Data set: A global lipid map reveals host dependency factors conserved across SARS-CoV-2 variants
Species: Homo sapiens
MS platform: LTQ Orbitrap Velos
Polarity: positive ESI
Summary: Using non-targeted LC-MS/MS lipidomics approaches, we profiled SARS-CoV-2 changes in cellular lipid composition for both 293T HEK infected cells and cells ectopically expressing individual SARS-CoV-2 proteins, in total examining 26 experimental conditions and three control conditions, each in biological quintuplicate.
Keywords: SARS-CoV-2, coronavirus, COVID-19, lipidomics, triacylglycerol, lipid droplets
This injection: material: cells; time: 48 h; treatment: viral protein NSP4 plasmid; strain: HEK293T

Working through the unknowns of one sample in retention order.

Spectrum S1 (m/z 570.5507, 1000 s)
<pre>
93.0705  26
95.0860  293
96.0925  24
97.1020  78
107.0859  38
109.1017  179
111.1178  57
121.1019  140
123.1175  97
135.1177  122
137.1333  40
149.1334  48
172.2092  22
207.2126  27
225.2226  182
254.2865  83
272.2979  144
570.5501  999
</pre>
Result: Small ions: 149.1334 C11H17+, 137.1333 C10H17+, 135.1177 C10H15+, 123.1175 C9H15+, 121.1019 C9H13+, 111.1178 C8H15+, 109.1017 C8H13+, 107.0859 C8H11+, 97.1020 C7H13+, 95.0860 C7H11+, 93.0705 C7H9+.

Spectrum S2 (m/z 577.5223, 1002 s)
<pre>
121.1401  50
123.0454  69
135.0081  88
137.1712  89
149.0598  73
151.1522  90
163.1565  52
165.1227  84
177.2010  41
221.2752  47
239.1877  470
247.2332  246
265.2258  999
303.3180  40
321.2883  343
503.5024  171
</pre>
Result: Ion formula probably C37H69O4+. This scan alone may not settle the call. Some main peaks are unassigned, so the spectrum may be mixed.

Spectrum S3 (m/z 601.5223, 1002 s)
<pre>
93.0705  336 "C7H9+"
95.0861  453 "C7H11+"
97.1017  135 "C7H13+"
107.0862  270 "C8H11+"
109.1018  309 "C8H13+"
121.1019  235 "C9H13+"
123.1176  158 "C9H15+"
131.0866  79 "C10H11+"
135.1177  168 "C10H15+"
137.1334  84 "C10H17+"
145.1024  76 "C11H13+"
205.1964  182 "C15H25+"
239.2384  139 "C16H31O+"
271.2434  95 "C20H31+"
313.2758  999 "C19H37O3+"
341.3065  119 "C21H41O3+"
367.2868  99 "C22H39O4+"
601.5233  580 "precursor"
</pre>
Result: Ion formula probably C39H69O4+.

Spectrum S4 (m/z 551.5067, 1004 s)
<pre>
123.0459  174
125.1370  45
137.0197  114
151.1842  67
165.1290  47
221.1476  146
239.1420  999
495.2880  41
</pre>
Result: Ion formula probably C35H67O4+. This scan alone may not settle the call.

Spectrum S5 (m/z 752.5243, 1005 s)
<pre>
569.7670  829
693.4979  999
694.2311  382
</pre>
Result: The ion is C40H76NNaO8P+. This scan alone may not settle the call. Some main peaks are unassigned, so the spectrum may be mixed.

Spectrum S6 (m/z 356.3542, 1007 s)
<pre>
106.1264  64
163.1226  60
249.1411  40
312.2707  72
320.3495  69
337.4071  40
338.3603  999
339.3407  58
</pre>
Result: The ion is C22H46NO2+. Some main peaks are unassigned, so the spectrum may be mixed.

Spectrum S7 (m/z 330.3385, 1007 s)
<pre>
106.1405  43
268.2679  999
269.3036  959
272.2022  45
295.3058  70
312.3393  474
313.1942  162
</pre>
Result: Ion formula probably C20H44NO2+. Some main peaks are unassigned, so the spectrum may be mixed.

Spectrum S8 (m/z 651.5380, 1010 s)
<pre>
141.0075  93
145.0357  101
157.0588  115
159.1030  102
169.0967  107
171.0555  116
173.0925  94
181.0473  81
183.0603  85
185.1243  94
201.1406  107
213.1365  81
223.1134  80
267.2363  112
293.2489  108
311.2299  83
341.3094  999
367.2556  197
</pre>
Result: Ion formula probably C43H71O4+. This scan alone may not settle the call. Some main peaks are unassigned, so the spectrum may be mixed.

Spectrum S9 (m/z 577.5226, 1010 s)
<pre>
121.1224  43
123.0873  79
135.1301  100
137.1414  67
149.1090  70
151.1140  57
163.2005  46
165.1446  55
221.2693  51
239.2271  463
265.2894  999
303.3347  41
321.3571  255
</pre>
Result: Ion formula probably C37H69O4+. This scan alone may not settle the call.

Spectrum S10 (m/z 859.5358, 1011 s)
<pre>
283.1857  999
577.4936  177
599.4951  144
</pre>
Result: Ion formula probably C43H81NaO13P+. This scan alone may not settle the call.

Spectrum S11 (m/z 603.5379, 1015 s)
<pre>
135.0611  79
149.1178  77 "C7H17O3+"
151.0843  47
163.0945  54
165.2112  45
247.2502  225
265.2546  999 "C18H33O+"
321.2558  302
529.5039  168
</pre>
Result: Ion formula probably C39H71O4+.

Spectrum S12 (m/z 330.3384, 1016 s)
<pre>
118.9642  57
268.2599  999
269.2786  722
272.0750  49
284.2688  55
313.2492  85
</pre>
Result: Ion formula probably C20H44NO2+. Some main peaks are unassigned, so the spectrum may be mixed.

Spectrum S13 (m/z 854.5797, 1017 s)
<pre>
184.0771  102 "C12H10NO+"
221.9154  73
343.3786  67
353.2540  74
403.2925  49
468.4491  66
556.4076  69 "C27H58NO10+"
573.4354  54
577.6458  140
599.4755  130
669.6918  62
670.5215  77 "C38H73NO6P+"
727.7188  54
768.6097  64
794.4466  148
795.6063  81
836.3455  271
837.5565  999 "C43H82O13P+"
</pre>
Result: Ion formula probably C43H85NO13P+. This scan alone may not settle the call.

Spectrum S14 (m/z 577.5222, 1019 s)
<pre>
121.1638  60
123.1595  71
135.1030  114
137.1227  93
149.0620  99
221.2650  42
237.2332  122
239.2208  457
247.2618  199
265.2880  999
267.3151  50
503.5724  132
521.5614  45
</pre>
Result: Ion formula probably C37H69O4+. This scan alone may not settle the call.

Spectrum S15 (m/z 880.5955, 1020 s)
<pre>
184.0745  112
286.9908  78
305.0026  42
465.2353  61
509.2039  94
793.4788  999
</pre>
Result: Ion formula probably C45H87NO13P+. This scan alone may not settle the call.

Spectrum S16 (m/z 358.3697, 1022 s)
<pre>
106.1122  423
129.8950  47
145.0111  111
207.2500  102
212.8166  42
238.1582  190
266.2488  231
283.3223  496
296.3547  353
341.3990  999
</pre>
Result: Ion formula probably C22H48NO2+.

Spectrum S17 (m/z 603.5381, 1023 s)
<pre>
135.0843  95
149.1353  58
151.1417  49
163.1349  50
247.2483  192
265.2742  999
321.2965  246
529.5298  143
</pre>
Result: Ion formula probably C39H71O4+. Some main peaks are unassigned, so the spectrum may be mixed.

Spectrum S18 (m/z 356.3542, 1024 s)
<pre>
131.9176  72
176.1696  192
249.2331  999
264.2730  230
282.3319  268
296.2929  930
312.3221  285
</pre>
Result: The ion is C22H46NO2+. Some main peaks are unassigned, so the spectrum may be mixed.

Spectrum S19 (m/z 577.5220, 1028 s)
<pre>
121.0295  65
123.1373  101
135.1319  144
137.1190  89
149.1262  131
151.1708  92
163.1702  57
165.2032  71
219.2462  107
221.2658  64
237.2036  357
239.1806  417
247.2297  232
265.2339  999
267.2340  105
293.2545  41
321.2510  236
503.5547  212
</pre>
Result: The ion is C37H69O4+. This scan alone may not settle the call. Some main peaks are unassigned, so the spectrum may be mixed.

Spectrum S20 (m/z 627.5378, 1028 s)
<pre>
91.0548  219 "C7H7+"
93.0705  175 "C7H9+"
95.0861  412 "C7H11+"
97.1018  149 "C7H13+"
105.0705  188 "C8H9+"
107.0862  99 "C8H11+"
109.1019  252 "C8H13+"
119.0863  273 "C9H11+"
121.1019  118 "C9H13+"
123.1176  130 "C9H15+"
131.0864  95 "C10H11+"
133.1021  185 "C10H13+"
147.1179  92 "C11H15+"
203.1808  240 "C15H23+"
267.2702  87 "C18H35O+"
341.3072  999 "C21H41O3+"
395.3181  109 "C24H43O4+"
627.5386  467 "precursor"
</pre>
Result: Ion formula probably C41H71O4+.

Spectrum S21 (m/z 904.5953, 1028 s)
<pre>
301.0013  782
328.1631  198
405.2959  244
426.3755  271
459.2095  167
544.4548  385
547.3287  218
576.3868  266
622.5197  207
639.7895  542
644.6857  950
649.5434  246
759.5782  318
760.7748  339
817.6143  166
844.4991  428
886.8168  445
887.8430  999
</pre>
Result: Ion formula probably C47H87NO13P+. Some main peaks are unassigned, so the spectrum may be mixed.

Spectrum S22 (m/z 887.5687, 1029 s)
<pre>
282.9360  583
283.9573  150 "C6H5O11P+•"
284.9805  85 "C10H6O8P+"
341.2199  66 "C15H33O8+"
343.2552  59
603.4680  62
604.4956  95
605.5082  190 "C38H70O3P+"
625.5011  71
626.5872  196
627.5240  999 "C37H71O7+"
</pre>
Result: Probably PI 38:4, C47H83O13P, as [M+H]+. This scan alone may not settle the call.

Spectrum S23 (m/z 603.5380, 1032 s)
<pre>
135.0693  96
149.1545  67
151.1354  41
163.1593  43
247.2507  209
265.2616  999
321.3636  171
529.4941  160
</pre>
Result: Ion formula probably C39H71O4+. Some main peaks are unassigned, so the spectrum may be mixed.

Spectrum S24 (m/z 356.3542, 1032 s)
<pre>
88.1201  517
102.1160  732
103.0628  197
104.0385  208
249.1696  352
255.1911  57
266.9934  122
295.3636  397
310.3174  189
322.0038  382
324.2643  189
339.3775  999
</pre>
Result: Ion formula probably C22H46NO2+. Some main peaks are unassigned, so the spectrum may be mixed.

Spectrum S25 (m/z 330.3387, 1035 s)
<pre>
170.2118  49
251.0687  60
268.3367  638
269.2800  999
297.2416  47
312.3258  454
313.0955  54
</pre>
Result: Ion formula probably C20H44NO2+. Some main peaks are unassigned, so the spectrum may be mixed.
